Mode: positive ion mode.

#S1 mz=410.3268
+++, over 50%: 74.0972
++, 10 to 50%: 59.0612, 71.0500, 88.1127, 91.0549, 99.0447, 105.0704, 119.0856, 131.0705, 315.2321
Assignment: By mass alone: 119.0856 C9H11+, 105.0704 C8H9+, 91.0549 C7H7+, 88.1127 C5H14N+, 74.0972 C4H12N+, 71.0500 C4H7O+, 59.0612 C2H7N2+. tR 1.3 min.

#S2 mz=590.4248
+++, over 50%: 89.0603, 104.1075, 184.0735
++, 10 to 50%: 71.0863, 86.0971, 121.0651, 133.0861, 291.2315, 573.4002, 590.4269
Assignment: Precursor loses NH3 to 573.4002. By mass alone: 104.1075 C5H14NO+, 89.0603 C4H9O2+, 86.0971 C5H12N+, 71.0863 C5H11+. Often a marker: 104.1075 (choline), 89.0603 (polyethylene glycol unit); isomers are possible. tR 1.3 min.

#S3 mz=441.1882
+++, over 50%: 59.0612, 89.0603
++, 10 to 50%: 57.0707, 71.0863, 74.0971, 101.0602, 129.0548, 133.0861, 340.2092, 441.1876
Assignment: By mass alone: 89.0603 C4H9O2+, 74.0971 C4H12N+, 71.0863 C5H11+, 59.0612 C2H7N2+, 57.0707 C4H9+. Often a marker: 89.0603 (polyethylene glycol unit); isomers are possible. tR 1.3 min.

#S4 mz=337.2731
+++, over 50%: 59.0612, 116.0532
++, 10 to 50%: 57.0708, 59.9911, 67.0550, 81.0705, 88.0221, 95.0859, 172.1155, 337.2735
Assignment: Best ion formula, uncertain: C21H37O3+. This scan alone may not settle the call. Some main peaks are unassigned, so the spectrum may be mixed. tR 1.3 min.

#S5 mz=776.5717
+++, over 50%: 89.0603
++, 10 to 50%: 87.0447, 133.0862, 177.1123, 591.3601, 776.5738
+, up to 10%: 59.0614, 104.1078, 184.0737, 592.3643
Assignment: Best ion formula, uncertain: C38H82NO14+. Class: Organooxygen compounds. Estimated probability 0.50. tR 1.3 min.
Ranked candidates for C38H78O14 [M+NH4]+: CCCCCCCCCCCCOCCOCCOCCOCCOCCOCCOCCOCCOCCOCCOCCOCCOCCO, p=42%; not listed, p=58%

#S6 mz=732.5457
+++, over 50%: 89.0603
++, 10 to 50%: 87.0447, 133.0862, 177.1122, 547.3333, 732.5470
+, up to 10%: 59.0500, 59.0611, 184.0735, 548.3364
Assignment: [M+NH4]+ of C36H74O13; a weak lead is CCCCCCCCCCCCOCCOCCOCCOCCOCCOCCOCCOCCOCCOCCOCCOCCO or something close to it. Class: Organooxygen compounds. Estimated probability 0.57. tR 1.3 min.
Ranked candidates for C36H74O13 [M+NH4]+: CCCCCCCCCCCCOCCOCCOCCOCCOCCOCCOCCOCCOCCOCCOCCOCCO, p=57%; CCCCCCCCCCCCC(O)COCCOCCOCCOCCOCCOCCOCCOCCOCCOCCOCCO, p=3%; not listed, p=40%

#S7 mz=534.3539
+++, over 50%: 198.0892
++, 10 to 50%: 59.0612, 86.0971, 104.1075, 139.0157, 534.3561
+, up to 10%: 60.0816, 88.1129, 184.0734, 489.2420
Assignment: Best ion formula, uncertain: C27H53NO7P+. Class: Glycerophospholipids. Estimated probability 0.61. tR 1.3 min.
Ranked candidates for C27H53NO7P [M]+: CCCCCC=CCC=CCCCCCCCC(=O)OCC(O)COP(=O)(OC)OCC[N+](C)(C)C (in silico), p=10%; CCCCCC=CCC=CCCCCCCCC(=O)OC(CO)COP(=O)(OC)OCC[N+](C)(C)C (in silico), p=3%; not listed, p=87%

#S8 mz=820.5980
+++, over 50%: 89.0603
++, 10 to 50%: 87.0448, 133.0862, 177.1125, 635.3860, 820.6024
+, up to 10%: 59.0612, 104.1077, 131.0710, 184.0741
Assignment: Best ion formula, uncertain: C40H86NO15+. Estimated probability 0.61. tR 1.3 min.
Ranked candidates for C40H82O15 [M+NH4]+: CCCCCCCCCCCCOCCOCCOCCOCCOCCOCCOCCOCCOCCOCCOCCOCCOCCOCCO, p=33%; not listed, p=67%

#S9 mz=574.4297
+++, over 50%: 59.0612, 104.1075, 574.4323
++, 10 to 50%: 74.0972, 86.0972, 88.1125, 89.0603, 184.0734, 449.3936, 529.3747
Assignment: Precursor loses C2H7N to 529.3747. Best ion formula, uncertain: C31H60NO8+. This scan alone may not settle the call. Estimated probability 0.85. tR 1.4 min.

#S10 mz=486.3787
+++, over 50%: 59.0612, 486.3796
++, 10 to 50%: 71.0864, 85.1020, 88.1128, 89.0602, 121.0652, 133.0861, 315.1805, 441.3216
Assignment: Precursor loses C2H7N to 441.3216. Best ion formula, uncertain: C27H52NO6+. This scan alone may not settle the call. Estimated probability 0.82. tR 1.4 min.

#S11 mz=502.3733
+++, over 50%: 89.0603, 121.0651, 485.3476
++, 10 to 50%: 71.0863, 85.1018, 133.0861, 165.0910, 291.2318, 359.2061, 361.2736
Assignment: Precursor loses NH3 to 485.3476. [M+NH4]+ of C27H48O7; a weak lead is CCCCCCCCCc1ccc(OCCOCCOCCOCCOCCOCCO)cc1 or something close to it. Class: Benzene and substituted derivatives. Estimated probability 0.51. tR 1.4 min.
Ranked candidates for C27H48O7 [M+NH4]+: CCCCCCC(C)(C)c1ccc(OCCOCCOCCOCCOCCOCCO)cc1, p=21%; CCCCCCCCCc1ccc(OCCOCCOCCOCCOCCOCCO)cc1, p=14%; not listed, p=65%

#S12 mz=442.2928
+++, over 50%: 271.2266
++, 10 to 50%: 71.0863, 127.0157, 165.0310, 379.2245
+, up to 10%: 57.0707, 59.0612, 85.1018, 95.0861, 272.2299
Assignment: Likely formula C20H41O7P ([M+NH4]+, ion C20H45NO7P+). Class: Glycerophospholipids. Estimated probability 0.86. tR 1.4 min.
Ranked candidates for C20H41O7P [M+NH4]+: CCCCCCCCCCCCC(=O)OCC(O)COP(=O)(OCC)OCC (in silico), p=16%; not listed, p=84%

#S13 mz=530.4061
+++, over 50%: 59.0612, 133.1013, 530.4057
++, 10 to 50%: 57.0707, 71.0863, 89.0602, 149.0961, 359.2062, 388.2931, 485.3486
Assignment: Precursor loses C2H7N to 485.3486. Likely formula C29H52O7 ([M+NH4]+, ion C29H56NO7+). This scan alone may not settle the call. Estimated probability 0.83. tR 1.4 min.

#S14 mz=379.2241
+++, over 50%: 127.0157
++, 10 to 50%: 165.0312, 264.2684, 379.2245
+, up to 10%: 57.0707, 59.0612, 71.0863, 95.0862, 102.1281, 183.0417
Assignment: Best ion formula, uncertain: C18H36O6P+. Possibly formed in the source. Estimated probability 0.66. tR 1.4 min.

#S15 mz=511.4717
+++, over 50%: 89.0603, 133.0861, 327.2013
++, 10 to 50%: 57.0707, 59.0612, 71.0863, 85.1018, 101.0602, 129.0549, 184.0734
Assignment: Best ion formula, uncertain: C32H63O4+. Class: Fatty Acyls. Estimated probability 0.83. tR 1.4 min.

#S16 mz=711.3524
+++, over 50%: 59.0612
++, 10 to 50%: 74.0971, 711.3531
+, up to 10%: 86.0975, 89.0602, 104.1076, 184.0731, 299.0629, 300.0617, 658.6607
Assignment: By mass alone: 74.0971 C4H12N+, 59.0612 C2H7N2+. tR 1.4 min.

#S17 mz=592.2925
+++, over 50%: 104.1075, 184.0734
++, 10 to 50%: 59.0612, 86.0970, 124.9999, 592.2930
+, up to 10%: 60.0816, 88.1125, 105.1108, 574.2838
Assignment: By mass alone: 104.1075 C5H14NO+, 86.0970 C5H12N+, 60.0816 C3H10N+, 59.0612 C2H7N2+. Often a marker: 104.1075 (choline); isomers are possible. tR 1.5 min.

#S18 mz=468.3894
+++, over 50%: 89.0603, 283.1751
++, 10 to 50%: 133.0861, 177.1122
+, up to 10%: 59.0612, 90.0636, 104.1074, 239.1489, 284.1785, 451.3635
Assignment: Likely formula C24H50O7 ([M+NH4]+, ion C24H54NO7+). Class: Organooxygen compounds. Estimated probability 0.84. tR 1.5 min.
Ranked candidates for C24H50O7 [M+NH4]+: Hexaethylene glycol monododecyl ether, CCCCCCCCCCCCOCCOCCOCCOCCOCCOCCO, p=38%; CCCCCCCCCCC(C)OCCOCCOCCOCCOCCOCCO (in silico), p=5%; not listed, p=57%

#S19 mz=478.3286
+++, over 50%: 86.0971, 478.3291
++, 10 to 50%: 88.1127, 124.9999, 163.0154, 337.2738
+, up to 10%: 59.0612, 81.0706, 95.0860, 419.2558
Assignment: Precursor loses C3H9N to 419.2558. Probably LPC 16:0, C24H50NO7P, as [M+H-H2O]+. Estimated probability 0.77. tR 1.5 min.

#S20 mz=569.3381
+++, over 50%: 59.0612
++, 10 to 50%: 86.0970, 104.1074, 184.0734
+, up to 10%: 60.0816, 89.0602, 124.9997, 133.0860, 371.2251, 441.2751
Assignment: By mass alone: 104.1074 C5H14NO+, 89.0602 C4H9O2+, 86.0970 C5H12N+, 59.0612 C2H7N2+. Often a marker: 104.1074 (choline); isomers are possible. tR 1.5 min.

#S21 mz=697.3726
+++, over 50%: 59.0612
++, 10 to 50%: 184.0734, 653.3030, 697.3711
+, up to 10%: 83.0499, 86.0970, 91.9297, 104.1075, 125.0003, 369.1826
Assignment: By mass alone: 104.1075 C5H14NO+, 86.0970 C5H12N+, 59.0612 C2H7N2+. tR 1.5 min.

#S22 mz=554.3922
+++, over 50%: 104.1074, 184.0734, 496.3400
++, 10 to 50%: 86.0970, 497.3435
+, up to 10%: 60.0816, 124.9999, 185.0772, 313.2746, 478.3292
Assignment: Likely formula C26H53N2O7P ([M+NH4]+, ion C26H57N3O7P+). Estimated probability 0.72. tR 1.5 min.

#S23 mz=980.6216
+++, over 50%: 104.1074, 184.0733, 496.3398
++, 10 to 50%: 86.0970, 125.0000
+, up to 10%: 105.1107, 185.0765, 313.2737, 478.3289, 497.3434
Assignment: By mass alone: 104.1074 C5H14NO+, 86.0970 C5H12N+. Often a marker: 104.1074 (choline); isomers are possible. tR 1.5 min.

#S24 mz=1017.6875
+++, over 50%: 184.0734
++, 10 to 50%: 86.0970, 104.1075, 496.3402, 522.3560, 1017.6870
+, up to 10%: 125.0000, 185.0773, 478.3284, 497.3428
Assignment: By mass alone: 104.1075 C5H14NO+, 86.0970 C5H12N+. Often a marker: 104.1075 (choline); isomers are possible. tR 1.5 min.

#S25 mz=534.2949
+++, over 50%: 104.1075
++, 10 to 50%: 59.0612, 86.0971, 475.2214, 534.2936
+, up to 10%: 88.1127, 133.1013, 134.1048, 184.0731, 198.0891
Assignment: Precursor loses C3H9N to 475.2214. Probably LPC 16:0, C24H50NO7P, as [M+K]+. Estimated probability 0.83. tR 1.5 min.

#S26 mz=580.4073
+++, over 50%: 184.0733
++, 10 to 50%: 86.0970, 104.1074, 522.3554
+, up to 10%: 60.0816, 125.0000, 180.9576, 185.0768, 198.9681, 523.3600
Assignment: Best ion formula, uncertain: C28H59N3O7P+. Class: Glycerophospholipids. Estimated probability 0.74. tR 1.5 min.

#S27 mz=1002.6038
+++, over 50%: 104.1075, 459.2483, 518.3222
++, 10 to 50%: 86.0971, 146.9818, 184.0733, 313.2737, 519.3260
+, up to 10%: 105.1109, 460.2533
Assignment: By mass alone: 104.1075 C5H14NO+, 86.0971 C5H12N+. Often a marker: 104.1075 (choline); isomers are possible. tR 1.5 min.

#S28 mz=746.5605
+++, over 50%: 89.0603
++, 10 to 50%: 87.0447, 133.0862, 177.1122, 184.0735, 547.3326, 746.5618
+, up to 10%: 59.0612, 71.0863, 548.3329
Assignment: Best ion formula, uncertain: C37H80NO13+. Class: Organooxygen compounds. Estimated probability 0.66. tR 1.5 min.
Ranked candidates for C37H76O13 [M+NH4]+: CCCCCCCCCCCCCOCCOCCOCCOCCOCCOCCOCCOCCOCCOCCOCCOCCO, p=16%; CCCCCCCCCCCC(C)OCCOCCOCCOCCOCCOCCOCCOCCOCCOCCOCCOCCO (in silico), p=6%; not listed, p=78%

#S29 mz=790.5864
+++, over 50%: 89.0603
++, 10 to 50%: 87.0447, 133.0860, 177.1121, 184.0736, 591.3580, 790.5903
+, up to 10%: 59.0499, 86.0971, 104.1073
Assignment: Likely formula C39H80O14 ([M+NH4]+, ion C39H84NO14+). Class: Organooxygen compounds. Estimated probability 0.75. tR 1.5 min.
Ranked candidates for C39H80O14 [M+NH4]+: CCCCCCCCCCCCCOCCOCCOCCOCCOCCOCCOCCOCCOCCOCCOCCOCCOCCO, p=30%; CCCCCCCCCCCC(C)OCCOCCOCCOCCOCCOCCOCCOCCOCCOCCOCCOCCOCCO (in silico), p=4%; CC(C)CCCCCCCCCCOCCOCCOCCOCCOCCOCCOCCOCCOCCOCCOCCOCCOCCO, p=4%; not listed, p=62%

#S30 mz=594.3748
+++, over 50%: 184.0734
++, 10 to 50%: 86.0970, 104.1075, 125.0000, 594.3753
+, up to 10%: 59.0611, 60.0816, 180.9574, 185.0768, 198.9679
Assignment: Probably PC 21:1;O, C29H57NO9P, as [M]+. Estimated probability 0.84. tR 1.5 min.

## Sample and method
Study design: Plasma lipidomics to find lipid biomarkers for non-invasive diagnosis of malignant brain gliomas versus healthy controls. Untargeted LC-MS discovery cohort was analysed, with pooled plasma QC samples run throughout.
This injection: run type: pooled QC
Data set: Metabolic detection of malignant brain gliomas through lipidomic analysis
